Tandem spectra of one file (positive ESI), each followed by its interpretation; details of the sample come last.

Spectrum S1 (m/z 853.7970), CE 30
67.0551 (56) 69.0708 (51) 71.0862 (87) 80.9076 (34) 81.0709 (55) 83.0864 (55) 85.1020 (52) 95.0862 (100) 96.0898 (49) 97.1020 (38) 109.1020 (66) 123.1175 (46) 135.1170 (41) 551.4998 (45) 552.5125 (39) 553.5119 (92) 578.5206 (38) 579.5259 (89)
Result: Not annotated. Elutes at 47.8 min.

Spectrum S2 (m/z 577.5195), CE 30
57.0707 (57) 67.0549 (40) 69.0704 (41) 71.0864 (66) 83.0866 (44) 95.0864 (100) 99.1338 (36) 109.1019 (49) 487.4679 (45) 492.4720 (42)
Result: Tentative composition C37H69O4+. Elutes at 47.8 min.
Peak formulas, by exact mass: 109.1019 = C8H13+; 95.0864 = C7H11+; 83.0866 = C6H11+; 71.0864 = C5H11+; 69.0704 = C5H9+; 67.0549 = C5H7+; 57.0707 = C4H9+

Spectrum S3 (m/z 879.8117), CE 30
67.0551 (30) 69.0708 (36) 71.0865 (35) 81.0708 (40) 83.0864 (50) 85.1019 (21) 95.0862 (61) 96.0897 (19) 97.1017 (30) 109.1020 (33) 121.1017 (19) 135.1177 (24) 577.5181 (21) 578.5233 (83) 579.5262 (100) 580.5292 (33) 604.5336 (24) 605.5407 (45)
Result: Tentative composition C54H107N2O6+. Another ion of the same compound would help confirm this. Elutes at 47.8 min.
Peak formulas, by exact mass: 605.5407 = C38H71NO4+•; 577.5181 = C32H69N2O6+; 135.1177 = C10H15+; 121.1017 = C9H13+; 109.1020 = C8H13+; 97.1017 = C7H13+; 95.0862 = C7H11+; 85.1019 = C6H13+; 83.0864 = C6H11+; 81.0708 = C6H9+; 71.0865 = C5H11+; 69.0708 = C5H9+; 67.0551 = C5H7+

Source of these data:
Organism listed for the study: Reticulitermes speratus
Acquired on: Q Exactive
Sample metadata: isolate: WMC_MT552; tissue: Worker midgut content; organism: Reticulitermes speratus
